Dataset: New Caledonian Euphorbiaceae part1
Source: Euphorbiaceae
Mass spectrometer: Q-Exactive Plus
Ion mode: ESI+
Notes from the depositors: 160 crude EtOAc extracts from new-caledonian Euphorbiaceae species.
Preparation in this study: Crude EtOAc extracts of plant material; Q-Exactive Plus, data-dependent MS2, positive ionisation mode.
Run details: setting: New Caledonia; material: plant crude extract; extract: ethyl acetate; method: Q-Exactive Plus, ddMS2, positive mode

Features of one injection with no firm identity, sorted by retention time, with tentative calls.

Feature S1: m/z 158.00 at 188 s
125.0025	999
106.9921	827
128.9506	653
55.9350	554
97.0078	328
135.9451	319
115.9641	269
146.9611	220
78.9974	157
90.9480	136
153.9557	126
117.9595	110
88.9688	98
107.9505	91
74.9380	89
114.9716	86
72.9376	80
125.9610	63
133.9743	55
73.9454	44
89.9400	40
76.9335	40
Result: Likely inorganic or metal-containing ion.

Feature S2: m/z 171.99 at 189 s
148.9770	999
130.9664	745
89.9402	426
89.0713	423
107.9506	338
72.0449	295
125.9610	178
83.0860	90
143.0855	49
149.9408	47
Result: Likely inorganic or metal-containing ion.

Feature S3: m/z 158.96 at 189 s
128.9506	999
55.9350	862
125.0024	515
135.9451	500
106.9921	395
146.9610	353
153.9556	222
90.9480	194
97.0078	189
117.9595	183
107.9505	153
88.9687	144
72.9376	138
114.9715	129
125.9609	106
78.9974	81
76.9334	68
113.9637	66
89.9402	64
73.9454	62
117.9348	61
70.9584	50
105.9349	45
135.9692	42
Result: Likely inorganic or metal-containing ion.

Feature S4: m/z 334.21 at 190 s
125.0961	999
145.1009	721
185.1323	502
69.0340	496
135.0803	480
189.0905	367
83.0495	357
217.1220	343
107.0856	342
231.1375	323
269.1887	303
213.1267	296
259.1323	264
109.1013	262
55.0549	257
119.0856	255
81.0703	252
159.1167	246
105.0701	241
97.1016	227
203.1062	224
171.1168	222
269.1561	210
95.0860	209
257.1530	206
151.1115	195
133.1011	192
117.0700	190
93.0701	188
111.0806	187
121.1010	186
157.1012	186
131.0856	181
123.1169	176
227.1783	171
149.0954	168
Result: Best ion formula, uncertain: C20H29O4+. The selected precursor is its M+1 isotope peak.

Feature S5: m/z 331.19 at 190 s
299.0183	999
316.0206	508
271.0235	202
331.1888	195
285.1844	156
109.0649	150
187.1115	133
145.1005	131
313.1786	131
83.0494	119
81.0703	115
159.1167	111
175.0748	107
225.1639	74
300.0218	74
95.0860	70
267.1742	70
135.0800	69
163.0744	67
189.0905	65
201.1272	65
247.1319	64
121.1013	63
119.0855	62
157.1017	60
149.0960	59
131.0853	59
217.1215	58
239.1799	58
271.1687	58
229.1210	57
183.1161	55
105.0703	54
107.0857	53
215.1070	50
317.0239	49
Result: Fragments with one fitting formula: 159.1167 C12H15+, 157.1017 C12H13+, 131.0853 C10H11+, 119.0855 C9H11+, 107.0857 C8H11+, 105.0703 C8H9+, 95.0860 C7H11+, 83.0494 C5H7O+, 81.0703 C6H9+.

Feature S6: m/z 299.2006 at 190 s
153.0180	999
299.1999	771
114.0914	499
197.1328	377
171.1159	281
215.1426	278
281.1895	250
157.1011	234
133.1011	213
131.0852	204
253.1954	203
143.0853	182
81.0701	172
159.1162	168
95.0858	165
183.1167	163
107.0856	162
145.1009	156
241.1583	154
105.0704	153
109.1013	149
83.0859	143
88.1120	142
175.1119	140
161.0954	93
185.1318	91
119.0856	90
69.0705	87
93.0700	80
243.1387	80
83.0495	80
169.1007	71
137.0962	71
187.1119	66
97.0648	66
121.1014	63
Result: Fragments with one fitting formula: 169.1007 C13H13+, 157.1011 C12H13+, 145.1009 C11H13+, 143.0853 C11H11+, 131.0852 C10H11+, 119.0856 C9H11+, 109.1013 C8H13+, 107.0856 C8H11+, 105.0704 C8H9+, 95.0858 C7H11+, 93.0700 C7H9+, 88.1120 C5H14N+, 83.0859 C6H11+, 83.0495 C5H7O+, 81.0701 C6H9+, 69.0705 C5H9+.

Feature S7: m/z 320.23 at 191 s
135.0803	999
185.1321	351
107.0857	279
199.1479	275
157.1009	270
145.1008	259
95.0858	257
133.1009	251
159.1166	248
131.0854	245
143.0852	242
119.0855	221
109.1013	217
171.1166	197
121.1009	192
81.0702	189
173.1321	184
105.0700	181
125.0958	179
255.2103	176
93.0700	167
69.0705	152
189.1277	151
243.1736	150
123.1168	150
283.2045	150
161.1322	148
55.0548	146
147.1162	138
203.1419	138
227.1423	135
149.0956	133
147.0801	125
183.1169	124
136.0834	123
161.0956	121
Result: Best ion formula, uncertain: C20H31O3+. The selected precursor is its M+1 isotope peak.

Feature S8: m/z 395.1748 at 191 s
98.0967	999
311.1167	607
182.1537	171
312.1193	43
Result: Fragments with one fitting formula: 98.0967 C6H12N+.

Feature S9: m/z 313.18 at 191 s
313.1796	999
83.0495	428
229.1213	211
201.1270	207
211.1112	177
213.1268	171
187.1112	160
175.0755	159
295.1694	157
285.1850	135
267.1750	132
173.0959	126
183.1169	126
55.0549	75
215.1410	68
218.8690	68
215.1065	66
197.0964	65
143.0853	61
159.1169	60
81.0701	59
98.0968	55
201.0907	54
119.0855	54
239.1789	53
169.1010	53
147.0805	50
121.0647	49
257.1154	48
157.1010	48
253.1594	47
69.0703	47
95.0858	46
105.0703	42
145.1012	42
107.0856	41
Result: Fragments with one fitting formula: 169.1010 C13H13+, 159.1169 C12H15+, 157.1010 C12H13+, 145.1012 C11H13+, 143.0853 C11H11+, 119.0855 C9H11+, 107.0856 C8H11+, 105.0703 C8H9+, 98.0968 C6H12N+, 95.0858 C7H11+, 83.0495 C5H7O+, 81.0701 C6H9+, 69.0703 C5H9+, 55.0549 C4H7+.

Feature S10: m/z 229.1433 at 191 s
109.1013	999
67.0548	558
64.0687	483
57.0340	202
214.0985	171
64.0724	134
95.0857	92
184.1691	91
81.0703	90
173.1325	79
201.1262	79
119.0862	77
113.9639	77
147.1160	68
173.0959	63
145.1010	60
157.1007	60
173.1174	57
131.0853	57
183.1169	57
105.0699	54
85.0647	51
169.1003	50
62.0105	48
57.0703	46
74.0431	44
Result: Fragments with one fitting formula: 109.1013 C8H13+, 95.0857 C7H11+, 81.0703 C6H9+, 67.0548 C5H7+, 57.0340 C3H5O+.

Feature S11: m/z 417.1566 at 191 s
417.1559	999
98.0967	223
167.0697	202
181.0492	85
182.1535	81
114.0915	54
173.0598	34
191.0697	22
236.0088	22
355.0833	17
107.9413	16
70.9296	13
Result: Fragments with one fitting formula: 114.0915 C6H12NO+, 98.0967 C6H12N+.

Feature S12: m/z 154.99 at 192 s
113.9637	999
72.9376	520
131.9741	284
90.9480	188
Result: Likely inorganic or metal-containing ion.

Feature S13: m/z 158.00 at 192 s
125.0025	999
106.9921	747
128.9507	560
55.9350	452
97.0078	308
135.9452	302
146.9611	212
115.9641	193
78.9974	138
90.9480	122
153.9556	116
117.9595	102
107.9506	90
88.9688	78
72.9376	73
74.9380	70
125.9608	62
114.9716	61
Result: Likely inorganic or metal-containing ion.

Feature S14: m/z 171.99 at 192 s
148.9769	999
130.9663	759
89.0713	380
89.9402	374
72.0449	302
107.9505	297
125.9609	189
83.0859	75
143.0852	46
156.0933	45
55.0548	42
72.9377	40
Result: Likely inorganic or metal-containing ion.

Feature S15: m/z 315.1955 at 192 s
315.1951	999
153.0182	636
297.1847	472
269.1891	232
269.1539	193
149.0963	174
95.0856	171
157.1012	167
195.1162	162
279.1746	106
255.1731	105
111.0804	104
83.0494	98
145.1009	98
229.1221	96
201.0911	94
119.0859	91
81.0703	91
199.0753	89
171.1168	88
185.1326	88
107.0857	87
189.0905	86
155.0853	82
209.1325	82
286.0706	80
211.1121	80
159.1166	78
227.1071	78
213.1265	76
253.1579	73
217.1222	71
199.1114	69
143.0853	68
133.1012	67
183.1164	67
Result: Fragments with one fitting formula: 171.1168 C13H15+, 159.1166 C12H15+, 157.1012 C12H13+, 155.0853 C12H11+, 145.1009 C11H13+, 143.0853 C11H11+, 119.0859 C9H11+, 107.0857 C8H11+, 95.0856 C7H11+, 83.0494 C5H7O+, 81.0703 C6H9+.

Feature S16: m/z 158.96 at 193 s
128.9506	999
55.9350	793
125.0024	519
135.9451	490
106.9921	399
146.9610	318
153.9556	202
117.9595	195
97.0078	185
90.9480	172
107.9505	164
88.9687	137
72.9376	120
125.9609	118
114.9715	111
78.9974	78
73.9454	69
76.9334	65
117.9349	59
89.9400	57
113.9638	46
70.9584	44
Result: Likely inorganic or metal-containing ion.
